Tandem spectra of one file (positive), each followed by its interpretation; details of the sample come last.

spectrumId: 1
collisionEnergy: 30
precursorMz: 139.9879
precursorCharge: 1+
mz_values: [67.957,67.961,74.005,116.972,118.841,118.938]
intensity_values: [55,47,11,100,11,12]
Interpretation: Likely inorganic or metal-containing ion. It comes off at 14.5 min.

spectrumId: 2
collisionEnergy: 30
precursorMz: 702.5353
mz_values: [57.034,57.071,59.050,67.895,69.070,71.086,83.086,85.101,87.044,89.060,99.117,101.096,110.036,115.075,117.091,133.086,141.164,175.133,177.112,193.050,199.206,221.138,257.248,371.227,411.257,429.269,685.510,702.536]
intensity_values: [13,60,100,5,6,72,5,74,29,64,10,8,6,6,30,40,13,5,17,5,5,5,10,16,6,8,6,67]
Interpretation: Likely formula C35H72O12 ([M+NH4]+, ion C35H76NO12+). Likely class: Organooxygen compounds. It comes off at 14.6 min.
Annotated peaks: 57.034 C3H5O+; 57.071 C4H9+; 59.050 C3H7O+; 69.070 C5H9+; 71.086 C5H11+; 83.086 C6H11+; 85.101 C6H13+; 87.044 C4H7O2+; 89.060 C4H9O2+; 99.117 C7H15+; 101.096 C6H13O+; 115.075 C6H11O2+; 117.091 C6H13O2+; 141.164 C10H21+; 175.133 C9H19O3+; 177.112 C8H17O4+; 193.050 C10H9O4+; 199.206 C13H27O+; 221.138 C10H21O5+; 257.248 C16H33O2+; 371.227 C16H35O9+; 429.269 C19H41O10+; 685.510 C35H73O12+; 702.536 precursor
Chance of each structure for C35H72O12 [M+NH4]+: CCCCCCCCCCOCC(C)OCC(C)OCC(C)OCCOCCOCCOCCOCCOCCOCCOCCO (in silico): 0.15; CCCCCCCCCCCCCOCCOCCOCCOCCOCCOCCOCCOCCOCCOCCOCCO: 0.04; not listed: 0.81

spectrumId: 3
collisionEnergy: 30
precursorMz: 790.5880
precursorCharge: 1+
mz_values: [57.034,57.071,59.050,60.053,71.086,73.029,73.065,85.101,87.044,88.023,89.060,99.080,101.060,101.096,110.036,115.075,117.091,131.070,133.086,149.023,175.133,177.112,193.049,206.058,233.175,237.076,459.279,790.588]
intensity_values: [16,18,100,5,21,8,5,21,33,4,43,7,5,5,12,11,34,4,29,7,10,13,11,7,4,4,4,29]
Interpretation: [M+NH4]+ of C39H80O14; a weak lead is CCCCCCCCCCCCCOCCOCCOCCOCCOCCOCCOCCOCCOCCOCCOCCOCCOCCO or something close to it. It comes off at 14.6 min.
Annotated peaks: 57.034 C3H5O+; 57.071 C4H9+; 59.050 C3H7O+; 71.086 C5H11+; 73.029 C3H5O2+; 73.065 C4H9O+; 85.101 C6H13+; 87.044 C4H7O2+; 89.060 C4H9O2+; 99.080 C6H11O+; 101.060 C5H9O2+; 101.096 C6H13O+; 110.036 C6H6O2+•; 115.075 C6H11O2+; 117.091 C6H13O2+; 131.070 C6H11O3+; 149.023 C8H5O3+; 175.133 C9H19O3+; 177.112 C8H17O4+; 193.049 C10H9O4+; 233.175 C12H25O4+; 237.076 C12H13O5+; 790.588 precursor
Chance of each structure for C39H80O14 [M+NH4]+: CCCCCCCCCCCCCOCCOCCOCCOCCOCCOCCOCCOCCOCCOCCOCCOCCOCCO: 0.15; CCCCCCCCCCOCC(C)OCC(C)OCC(C)OCCOCCOCCOCCOCCOCCOCCOCCOCCOCCO (in silico): 0.09; not listed: 0.76

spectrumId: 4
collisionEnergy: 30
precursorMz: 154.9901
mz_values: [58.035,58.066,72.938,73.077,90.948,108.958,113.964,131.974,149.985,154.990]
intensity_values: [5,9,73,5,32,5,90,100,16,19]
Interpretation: Likely inorganic or metal-containing ion. It comes off at 14.1 min.

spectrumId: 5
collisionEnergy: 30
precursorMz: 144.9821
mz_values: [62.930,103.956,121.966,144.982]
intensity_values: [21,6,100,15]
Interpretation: Likely inorganic or metal-containing ion. It comes off at 13.9 min.

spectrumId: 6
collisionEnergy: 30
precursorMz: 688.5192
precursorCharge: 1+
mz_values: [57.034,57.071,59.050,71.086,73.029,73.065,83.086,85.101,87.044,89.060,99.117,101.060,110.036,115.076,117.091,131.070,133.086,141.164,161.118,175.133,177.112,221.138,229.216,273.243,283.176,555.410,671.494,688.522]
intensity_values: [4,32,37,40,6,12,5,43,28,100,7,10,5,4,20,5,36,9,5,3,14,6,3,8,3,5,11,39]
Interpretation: [M+NH4]+ of C34H70O12; a weak lead is CCCCCCCCCCCCOCCOCCOCCOCCOCCOCCOCCOCCOCCOCCOCCO or something close to it. It comes off at 14.0 min.
Annotated peaks: 57.034 C3H5O+; 57.071 C4H9+; 59.050 C3H7O+; 71.086 C5H11+; 73.029 C3H5O2+; 73.065 C4H9O+; 83.086 C6H11+; 85.101 C6H13+; 87.044 C4H7O2+; 89.060 C4H9O2+; 99.117 C7H15+; 101.060 C5H9O2+; 117.091 C6H13O2+; 131.070 C6H11O3+; 141.164 C10H21+; 161.118 C8H17O3+; 177.112 C8H17O4+; 221.138 C10H21O5+; 273.243 C16H33O3+; 555.410 C28H59O10+; 671.494 C34H71O12+; 688.522 precursor
Chance of each structure for C34H70O12 [M+NH4]+: CCCCCCCCCCCCOCCOCCOCCOCCOCCOCCOCCOCCOCCOCCOCCO: 0.54; not listed: 0.46

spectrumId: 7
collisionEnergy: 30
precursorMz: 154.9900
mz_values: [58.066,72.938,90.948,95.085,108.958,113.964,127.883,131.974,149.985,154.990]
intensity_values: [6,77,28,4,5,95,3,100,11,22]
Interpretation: Likely inorganic or metal-containing ion. It comes off at 13.9 min.

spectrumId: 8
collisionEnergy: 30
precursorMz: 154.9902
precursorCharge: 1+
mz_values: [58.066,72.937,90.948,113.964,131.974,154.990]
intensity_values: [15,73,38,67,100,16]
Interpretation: Likely inorganic or metal-containing ion. It comes off at 14.4 min.

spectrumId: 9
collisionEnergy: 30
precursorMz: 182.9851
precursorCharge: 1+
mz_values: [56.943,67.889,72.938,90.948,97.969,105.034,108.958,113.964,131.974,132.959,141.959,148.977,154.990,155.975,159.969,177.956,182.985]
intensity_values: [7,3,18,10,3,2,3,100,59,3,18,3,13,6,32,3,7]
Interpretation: Likely inorganic or metal-containing ion. It comes off at 14.1 min.

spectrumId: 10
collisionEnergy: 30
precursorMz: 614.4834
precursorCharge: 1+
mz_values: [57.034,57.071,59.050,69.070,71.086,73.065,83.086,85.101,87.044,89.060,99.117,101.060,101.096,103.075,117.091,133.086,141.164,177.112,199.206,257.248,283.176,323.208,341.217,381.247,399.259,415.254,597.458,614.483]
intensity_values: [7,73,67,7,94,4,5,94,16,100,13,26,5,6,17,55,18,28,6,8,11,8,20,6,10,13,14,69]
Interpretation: [M+NH4]+ of C31H64O10; a weak lead is CCCCCCCCCCOCC(C)OCC(C)OCC(C)OCCOCCOCCOCCOCCOCCO or something close to it. It comes off at 14.6 min.
Annotated peaks: 57.034 C3H5O+; 57.071 C4H9+; 59.050 C3H7O+; 69.070 C5H9+; 71.086 C5H11+; 73.065 C4H9O+; 83.086 C6H11+; 85.101 C6H13+; 87.044 C4H7O2+; 89.060 C4H9O2+; 99.117 C7H15+; 101.060 C5H9O2+; 101.096 C6H13O+; 103.075 C5H11O2+; 117.091 C6H13O2+; 141.164 C10H21+; 177.112 C8H17O4+; 199.206 C13H27O+; 257.248 C16H33O2+; 283.176 C12H27O7+; 323.208 C15H31O7+; 341.217 C15H33O8+; 399.259 C18H39O9+; 415.254 C18H39O10+; 597.458 C31H65O10+; 614.483 precursor
Chance of each structure for C31H64O10 [M+NH4]+: CCCCCCCCCCOCC(C)OCC(C)OCC(C)OCCOCCOCCOCCOCCOCCO: 0.60; CCCCCCCCCCCCCOCCOCCOCCOCCOCCOCCOCCOCCOCCO: 0.06; not listed: 0.34

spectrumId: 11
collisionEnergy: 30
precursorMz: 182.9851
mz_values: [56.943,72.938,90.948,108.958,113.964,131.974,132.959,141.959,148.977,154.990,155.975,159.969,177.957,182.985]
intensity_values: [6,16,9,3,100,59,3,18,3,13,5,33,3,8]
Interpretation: Likely inorganic or metal-containing ion. It comes off at 14.4 min.

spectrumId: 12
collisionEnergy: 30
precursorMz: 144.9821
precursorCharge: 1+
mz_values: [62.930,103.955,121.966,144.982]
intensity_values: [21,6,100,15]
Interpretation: Likely inorganic or metal-containing ion. It comes off at 14.5 min.

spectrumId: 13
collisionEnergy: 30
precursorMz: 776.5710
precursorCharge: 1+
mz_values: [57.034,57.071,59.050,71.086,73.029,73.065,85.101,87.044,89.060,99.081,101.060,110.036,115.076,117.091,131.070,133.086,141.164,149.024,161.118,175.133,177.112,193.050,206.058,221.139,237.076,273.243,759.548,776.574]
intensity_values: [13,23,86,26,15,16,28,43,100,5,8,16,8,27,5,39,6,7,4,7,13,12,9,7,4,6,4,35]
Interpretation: Likely formula C38H78O14 ([M+NH4]+, ion C38H82NO14+). A better scan would help confirm this. It comes off at 13.9 min.
Annotated peaks: 57.034 C3H5O+; 57.071 C4H9+; 59.050 C3H7O+; 71.086 C5H11+; 73.029 C3H5O2+; 73.065 C4H9O+; 85.101 C6H13+; 87.044 C4H7O2+; 89.060 C4H9O2+; 99.081 C6H11O+; 101.060 C5H9O2+; 110.036 C6H6O2+•; 115.076 C6H11O2+; 117.091 C6H13O2+; 131.070 C6H11O3+; 141.164 C10H21+; 149.024 C8H5O3+; 161.118 C8H17O3+; 175.133 C9H19O3+; 177.112 C8H17O4+; 193.050 C10H9O4+; 221.139 C10H21O5+; 237.076 C12H13O5+; 273.243 C16H33O3+; 759.548 C38H79O14+; 776.574 precursor
Chance of each structure for C38H78O14 [M+NH4]+: CCCCCCCCCCCCOCCOCCOCCOCCOCCOCCOCCOCCOCCOCCOCCOCCOCCO: 0.38; not listed: 0.62

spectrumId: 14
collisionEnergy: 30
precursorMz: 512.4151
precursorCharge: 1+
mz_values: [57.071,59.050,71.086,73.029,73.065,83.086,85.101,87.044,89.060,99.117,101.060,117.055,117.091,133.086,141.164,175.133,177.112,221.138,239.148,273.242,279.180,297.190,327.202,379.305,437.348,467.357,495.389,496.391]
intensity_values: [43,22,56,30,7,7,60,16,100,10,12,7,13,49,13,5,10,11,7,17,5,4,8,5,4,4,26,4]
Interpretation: [M+NH4]+ of C26H54O8; a weak lead is Dodecylheptaglycol, CCCCCCCCCCCCOCCOCCOCCOCCOCCOCCOCCO or something close to it. It comes off at 14.1 min.
Annotated peaks: 57.071 C4H9+; 59.050 C3H7O+; 71.086 C5H11+; 73.029 C3H5O2+; 73.065 C4H9O+; 83.086 C6H11+; 85.101 C6H13+; 87.044 C4H7O2+; 89.060 C4H9O2+; 99.117 C7H15+; 101.060 C5H9O2+; 117.055 C5H9O3+; 117.091 C6H13O2+; 141.164 C10H21+; 175.133 C9H19O3+; 177.112 C8H17O4+; 221.138 C10H21O5+; 239.148 C10H23O6+; 273.242 C16H33O3+; 279.180 C13H27O6+; 327.202 C14H31O8+; 379.305 C20H43O6+; 437.348 C23H49O7+; 495.389 C26H55O8+
Chance of each structure for C26H54O8 [M+NH4]+: Dodecylheptaglycol, CCCCCCCCCCCCOCCOCCOCCOCCOCCOCCOCCO: 0.51; not listed: 0.49

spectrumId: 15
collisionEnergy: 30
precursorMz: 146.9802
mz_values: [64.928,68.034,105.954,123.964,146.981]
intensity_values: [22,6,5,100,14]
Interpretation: Likely magnesium adduct ion: MgC2H4N2O2Cl+. It comes off at 14.4 min.

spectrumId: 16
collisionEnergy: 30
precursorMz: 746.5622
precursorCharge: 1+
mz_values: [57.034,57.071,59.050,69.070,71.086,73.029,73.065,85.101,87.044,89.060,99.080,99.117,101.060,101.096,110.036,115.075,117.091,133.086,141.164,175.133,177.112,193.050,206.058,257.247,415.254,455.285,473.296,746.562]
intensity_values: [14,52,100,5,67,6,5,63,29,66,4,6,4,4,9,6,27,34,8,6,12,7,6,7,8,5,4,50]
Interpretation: Likely formula C37H76O13 ([M+NH4]+, ion C37H80NO13+). It comes off at 14.6 min.
Annotated peaks: 57.034 C3H5O+; 57.071 C4H9+; 59.050 C3H7O+; 69.070 C5H9+; 71.086 C5H11+; 73.029 C3H5O2+; 73.065 C4H9O+; 85.101 C6H13+; 87.044 C4H7O2+; 89.060 C4H9O2+; 99.080 C6H11O+; 99.117 C7H15+; 101.060 C5H9O2+; 101.096 C6H13O+; 115.075 C6H11O2+; 117.091 C6H13O2+; 141.164 C10H21+; 175.133 C9H19O3+; 177.112 C8H17O4+; 193.050 C10H9O4+; 257.247 C16H33O2+; 415.254 C18H39O10+; 473.296 C21H45O11+; 746.562 precursor
Chance of each structure for C37H76O13 [M+NH4]+: CCCCCCCCCCOCC(C)OCC(C)OCC(C)OCCOCCOCCOCCOCCOCCOCCOCCOCCO (in silico): 0.18; not listed: 0.82

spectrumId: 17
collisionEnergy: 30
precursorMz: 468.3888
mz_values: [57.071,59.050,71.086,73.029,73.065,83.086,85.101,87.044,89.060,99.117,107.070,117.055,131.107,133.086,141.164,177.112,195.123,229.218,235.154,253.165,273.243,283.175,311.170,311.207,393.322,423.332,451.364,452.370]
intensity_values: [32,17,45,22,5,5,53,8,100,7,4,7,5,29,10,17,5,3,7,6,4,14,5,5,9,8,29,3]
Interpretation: [M+NH4]+ of C24H50O7; a weak lead is Hexaethylene glycol monododecyl ether, CCCCCCCCCCCCOCCOCCOCCOCCOCCOCCO or something close to it. Likely class: Organooxygen compounds. It comes off at 14.1 min.
Annotated peaks: 57.071 C4H9+; 59.050 C3H7O+; 71.086 C5H11+; 73.029 C3H5O2+; 73.065 C4H9O+; 83.086 C6H11+; 85.101 C6H13+; 87.044 C4H7O2+; 99.117 C7H15+; 117.055 C5H9O3+; 131.107 C7H15O2+; 141.164 C10H21+; 195.123 C8H19O5+; 235.154 C11H23O5+; 253.165 C11H25O6+; 283.175 C12H27O7+; 311.207 C14H31O7+; 393.322 C21H45O6+; 423.332 C22H47O7+; 451.364 C24H51O7+
Chance of each structure for C24H50O7 [M+NH4]+: Hexaethylene glycol monododecyl ether, CCCCCCCCCCCCOCCOCCOCCOCCOCCOCCO: 0.54; not listed: 0.46

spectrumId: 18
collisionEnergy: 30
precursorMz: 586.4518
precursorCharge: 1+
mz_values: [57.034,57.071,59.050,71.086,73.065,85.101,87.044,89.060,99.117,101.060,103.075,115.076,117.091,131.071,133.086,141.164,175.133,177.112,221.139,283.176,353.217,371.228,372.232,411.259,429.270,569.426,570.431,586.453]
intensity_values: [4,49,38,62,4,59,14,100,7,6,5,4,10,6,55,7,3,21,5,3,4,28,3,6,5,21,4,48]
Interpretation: [M+NH4]+ of C29H60O10; a weak lead is CCCCCCCCCCCOCCOCCOCCOCCOCCOCCOCCOCCOCCO or something close to it. It comes off at 14.0 min.
Annotated peaks: 57.071 C4H9+; 59.050 C3H7O+; 71.086 C5H11+; 85.101 C6H13+; 87.044 C4H7O2+; 89.060 C4H9O2+; 99.117 C7H15+; 101.060 C5H9O2+; 103.075 C5H11O2+; 117.091 C6H13O2+; 131.071 C6H11O3+; 141.164 C10H21+; 177.112 C8H17O4+; 221.139 C10H21O5+; 371.228 C16H35O9+; 429.270 C19H41O10+; 569.426 C29H61O10+; 586.453 precursor
Chance of each structure for C29H60O10 [M+NH4]+: CCCCCCCCCCCOCCOCCOCCOCCOCCOCCOCCOCCOCCO: 0.60; not listed: 0.40

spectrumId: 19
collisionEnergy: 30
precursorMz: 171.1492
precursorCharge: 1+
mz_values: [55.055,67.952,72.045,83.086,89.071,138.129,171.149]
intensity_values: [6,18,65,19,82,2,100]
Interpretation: Likely formula C9H18N2O ([M+H]+, ion C9H19N2O+). It comes off at 14.4 min.
Annotated peaks: 55.055 C4H7+; 72.045 C3H6NO+; 83.086 C6H11+; 89.071 C3H9N2O+; 171.149 precursor
Chance of each structure for C9H18N2O [M+H]+: 3-Cyclohexyl-1,1-dimethylurea, CN(C)C(=O)NC1CCCCC1: 0.28; not listed: 0.72

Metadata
Instrument: Thermo Scientific Q Exactive Plus
Accession: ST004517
